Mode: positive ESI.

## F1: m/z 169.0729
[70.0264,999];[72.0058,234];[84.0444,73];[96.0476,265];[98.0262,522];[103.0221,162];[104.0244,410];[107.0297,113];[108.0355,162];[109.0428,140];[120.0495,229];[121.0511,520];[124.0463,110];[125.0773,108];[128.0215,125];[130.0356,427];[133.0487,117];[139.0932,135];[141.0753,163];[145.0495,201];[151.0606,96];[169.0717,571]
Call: Low-mass fragments fit 151.0606 C5H11O5+, 121.0511 C5H5N4+, 84.0444 C4H6NO+. tR 35 s.

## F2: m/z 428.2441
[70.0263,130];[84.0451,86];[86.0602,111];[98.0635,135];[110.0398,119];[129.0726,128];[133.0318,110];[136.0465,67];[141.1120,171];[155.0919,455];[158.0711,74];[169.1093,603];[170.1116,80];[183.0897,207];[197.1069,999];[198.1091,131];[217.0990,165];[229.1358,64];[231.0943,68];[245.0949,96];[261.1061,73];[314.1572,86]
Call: Low-mass fragments fit 158.0711 C9H8N3+, 86.0602 C4H8NO+. tR 112 s.

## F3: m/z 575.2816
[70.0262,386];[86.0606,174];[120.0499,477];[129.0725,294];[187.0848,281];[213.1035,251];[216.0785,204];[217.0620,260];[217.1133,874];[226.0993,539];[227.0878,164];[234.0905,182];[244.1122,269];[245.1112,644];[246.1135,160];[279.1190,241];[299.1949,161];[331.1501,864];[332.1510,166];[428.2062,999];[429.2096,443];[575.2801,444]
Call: No annotation. tR 117 s.

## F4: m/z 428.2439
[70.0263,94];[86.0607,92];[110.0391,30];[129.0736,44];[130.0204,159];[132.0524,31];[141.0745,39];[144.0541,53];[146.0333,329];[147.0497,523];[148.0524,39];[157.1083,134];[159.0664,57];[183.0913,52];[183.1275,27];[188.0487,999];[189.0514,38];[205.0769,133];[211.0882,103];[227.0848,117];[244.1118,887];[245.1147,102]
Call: Low-mass fragments fit 159.0664 C8H7N4+, 157.1083 C6H13N4O+. tR 56 s.

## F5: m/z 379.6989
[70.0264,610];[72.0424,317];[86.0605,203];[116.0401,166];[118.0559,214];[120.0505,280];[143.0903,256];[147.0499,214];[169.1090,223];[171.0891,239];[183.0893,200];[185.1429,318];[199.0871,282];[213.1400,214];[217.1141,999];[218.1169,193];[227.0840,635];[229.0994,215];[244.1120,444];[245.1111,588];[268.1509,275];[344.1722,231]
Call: Low-mass fragments fit 86.0605 C4H8NO+. tR 189 s.

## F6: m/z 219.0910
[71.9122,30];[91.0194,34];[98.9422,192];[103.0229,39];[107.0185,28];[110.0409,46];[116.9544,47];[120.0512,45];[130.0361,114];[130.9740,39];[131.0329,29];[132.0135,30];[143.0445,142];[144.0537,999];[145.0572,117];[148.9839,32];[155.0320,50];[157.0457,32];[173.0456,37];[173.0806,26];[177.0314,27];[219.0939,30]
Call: Reads as inorganic or metal-containing ion. A better scan would help confirm this. tR 103 s.

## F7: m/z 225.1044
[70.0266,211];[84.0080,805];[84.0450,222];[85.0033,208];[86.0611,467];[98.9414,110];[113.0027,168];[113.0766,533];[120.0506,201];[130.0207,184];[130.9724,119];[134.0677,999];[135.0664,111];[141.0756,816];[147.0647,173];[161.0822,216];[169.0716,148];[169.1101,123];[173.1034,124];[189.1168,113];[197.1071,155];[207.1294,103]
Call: Unassigned. tR 65 s.

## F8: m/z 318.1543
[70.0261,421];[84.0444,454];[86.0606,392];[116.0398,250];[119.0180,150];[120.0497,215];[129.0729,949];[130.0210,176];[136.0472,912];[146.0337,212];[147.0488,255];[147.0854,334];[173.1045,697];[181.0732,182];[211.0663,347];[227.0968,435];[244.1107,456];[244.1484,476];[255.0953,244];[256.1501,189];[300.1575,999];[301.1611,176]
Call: Low-mass fragments fit 86.0606 C4H8NO+, 84.0444 C4H6NO+. Possible markers: 84.0444 (glutamate or glutamine fragment). tR 110 s.

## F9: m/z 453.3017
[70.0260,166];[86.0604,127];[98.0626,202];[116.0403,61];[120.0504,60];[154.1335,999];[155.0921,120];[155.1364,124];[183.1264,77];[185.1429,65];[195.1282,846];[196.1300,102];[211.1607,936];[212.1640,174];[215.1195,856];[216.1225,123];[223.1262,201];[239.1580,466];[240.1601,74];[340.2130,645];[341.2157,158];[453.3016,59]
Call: Low-mass fragments fit 154.1335 C8H16N3+, 86.0604 C4H8NO+. tR 192 s.

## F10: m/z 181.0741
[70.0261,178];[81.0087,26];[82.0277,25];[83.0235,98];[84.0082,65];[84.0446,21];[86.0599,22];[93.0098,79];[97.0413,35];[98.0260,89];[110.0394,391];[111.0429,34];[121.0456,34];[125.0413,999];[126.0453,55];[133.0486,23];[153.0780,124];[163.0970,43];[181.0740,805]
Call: Precursor loses CO to 153.0780. Low-mass fragments fit 84.0082 C3H2NO2+. tR 34 s.

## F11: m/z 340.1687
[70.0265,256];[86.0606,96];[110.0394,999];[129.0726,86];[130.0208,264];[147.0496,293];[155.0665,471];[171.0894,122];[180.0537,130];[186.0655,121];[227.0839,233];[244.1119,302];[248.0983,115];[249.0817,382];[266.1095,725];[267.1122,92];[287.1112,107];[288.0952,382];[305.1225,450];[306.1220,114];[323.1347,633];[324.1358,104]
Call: Low-mass fragments fit 86.0606 C4H8NO+. tR 65 s.

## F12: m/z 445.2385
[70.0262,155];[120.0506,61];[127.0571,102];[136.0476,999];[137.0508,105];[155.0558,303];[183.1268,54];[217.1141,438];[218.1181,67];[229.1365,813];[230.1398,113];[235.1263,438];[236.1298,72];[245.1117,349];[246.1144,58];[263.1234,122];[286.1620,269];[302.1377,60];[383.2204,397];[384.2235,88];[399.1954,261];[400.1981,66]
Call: Probably not a sample metabolite as such: magnesium adduct ion, MgC17H38N2O8Na+. tR 201 s.

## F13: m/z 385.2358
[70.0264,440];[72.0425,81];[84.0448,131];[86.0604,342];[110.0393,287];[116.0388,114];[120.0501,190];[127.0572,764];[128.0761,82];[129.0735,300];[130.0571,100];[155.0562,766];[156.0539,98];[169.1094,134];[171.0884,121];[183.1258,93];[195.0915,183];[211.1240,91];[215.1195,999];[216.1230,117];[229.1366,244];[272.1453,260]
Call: Low-mass fragments fit 86.0604 C4H8NO+, 84.0448 C4H6NO+. tR 157 s.

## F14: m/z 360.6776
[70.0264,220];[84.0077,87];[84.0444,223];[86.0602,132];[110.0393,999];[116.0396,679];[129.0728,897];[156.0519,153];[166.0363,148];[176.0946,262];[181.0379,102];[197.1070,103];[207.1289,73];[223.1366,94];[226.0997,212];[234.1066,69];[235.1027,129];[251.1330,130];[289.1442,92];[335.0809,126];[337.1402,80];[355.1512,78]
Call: Low-mass fragments fit 86.0602 C4H8NO+, 84.0444 C4H6NO+, 84.0077 C3H2NO2+. Possible markers: 84.0444 (glutamate or glutamine fragment). tR 103 s.

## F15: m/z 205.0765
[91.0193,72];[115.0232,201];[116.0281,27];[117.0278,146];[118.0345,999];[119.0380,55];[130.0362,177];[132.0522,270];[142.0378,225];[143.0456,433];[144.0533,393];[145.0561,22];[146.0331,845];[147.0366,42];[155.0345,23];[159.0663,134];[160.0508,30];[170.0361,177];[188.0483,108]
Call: No annotation. tR 49 s.

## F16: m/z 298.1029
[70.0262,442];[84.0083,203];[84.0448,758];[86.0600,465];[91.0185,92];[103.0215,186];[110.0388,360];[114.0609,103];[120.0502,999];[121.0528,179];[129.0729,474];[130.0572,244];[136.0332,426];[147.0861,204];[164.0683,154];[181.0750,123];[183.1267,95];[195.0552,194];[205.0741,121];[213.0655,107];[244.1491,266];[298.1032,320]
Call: Low-mass fragments fit 86.0600 C4H8NO+, 84.0448 C4H6NO+, 84.0083 C3H2NO2+. Possible markers: 84.0448 (glutamate or glutamine fragment). tR 82 s.

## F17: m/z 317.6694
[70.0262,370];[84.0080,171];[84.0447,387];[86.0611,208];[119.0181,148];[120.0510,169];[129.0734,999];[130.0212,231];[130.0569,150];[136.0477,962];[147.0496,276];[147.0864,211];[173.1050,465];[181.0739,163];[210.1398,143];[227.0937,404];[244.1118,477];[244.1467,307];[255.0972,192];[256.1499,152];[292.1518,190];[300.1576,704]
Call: Low-mass fragments fit 84.0447 C4H6NO+, 84.0080 C3H2NO2+. Possible markers: 84.0447 (glutamate or glutamine fragment). tR 113 s.

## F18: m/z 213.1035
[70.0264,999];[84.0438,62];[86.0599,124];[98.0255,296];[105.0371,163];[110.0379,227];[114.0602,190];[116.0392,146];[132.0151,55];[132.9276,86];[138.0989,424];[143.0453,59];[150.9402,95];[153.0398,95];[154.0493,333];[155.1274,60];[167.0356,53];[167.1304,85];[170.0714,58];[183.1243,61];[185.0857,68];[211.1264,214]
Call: Low-mass fragments fit 86.0599 C4H8NO+, 84.0438 C4H6NO+. tR 125 s.

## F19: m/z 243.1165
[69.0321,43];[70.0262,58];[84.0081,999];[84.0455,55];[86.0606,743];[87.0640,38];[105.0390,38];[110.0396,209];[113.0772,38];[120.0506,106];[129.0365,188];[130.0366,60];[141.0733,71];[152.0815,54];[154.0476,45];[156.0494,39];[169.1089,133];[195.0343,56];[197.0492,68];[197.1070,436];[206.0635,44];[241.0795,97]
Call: Low-mass fragments fit 84.0081 C3H2NO2+. tR 129 s.

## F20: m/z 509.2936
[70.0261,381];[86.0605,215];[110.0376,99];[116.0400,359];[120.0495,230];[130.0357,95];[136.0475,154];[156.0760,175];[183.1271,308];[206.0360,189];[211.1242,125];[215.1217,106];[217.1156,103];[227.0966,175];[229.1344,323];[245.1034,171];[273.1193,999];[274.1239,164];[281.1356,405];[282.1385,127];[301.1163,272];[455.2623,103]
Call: Precursor loses 3 H2O to 455.2623. Low-mass fragments fit 86.0605 C4H8NO+. tR 230 s.

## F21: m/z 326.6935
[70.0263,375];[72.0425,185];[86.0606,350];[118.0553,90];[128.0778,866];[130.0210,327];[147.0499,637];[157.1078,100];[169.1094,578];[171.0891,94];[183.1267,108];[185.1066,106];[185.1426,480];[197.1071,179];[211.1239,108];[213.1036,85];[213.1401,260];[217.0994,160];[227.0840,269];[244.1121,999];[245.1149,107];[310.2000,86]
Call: Low-mass fragments fit 86.0606 C4H8NO+. tR 167 s.

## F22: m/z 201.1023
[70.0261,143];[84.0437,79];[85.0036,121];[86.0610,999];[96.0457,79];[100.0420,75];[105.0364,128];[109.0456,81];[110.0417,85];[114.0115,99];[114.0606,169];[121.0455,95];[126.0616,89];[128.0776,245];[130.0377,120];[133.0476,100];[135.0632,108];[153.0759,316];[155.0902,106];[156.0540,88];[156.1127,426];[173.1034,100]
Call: Not annotated. tR 35 s.

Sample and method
Organism: Staphylococcus sp.
MS platform: impact HD
Medium: TSB
Material: culture extract of skin isolate
Extract: SPE HLB, 100% MeOH elution
Setting: human skin isolate
Study: Human Skin Microbiome Isolates
